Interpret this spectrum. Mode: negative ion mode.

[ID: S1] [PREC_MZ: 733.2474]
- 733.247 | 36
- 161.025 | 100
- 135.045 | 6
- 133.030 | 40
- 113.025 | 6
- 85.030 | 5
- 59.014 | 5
Low-mass fragments fit 113.025 C5H5O3-. Tentative formulas, best first: C34H41N2O16- 0.23. Energy setting: 27.5.

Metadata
Source given for the study: Leonurus japonicus
Instrument: Q Exactive
Project: Reference metabolome of Leonurus japonicus, several tissues, redundant spectra removed
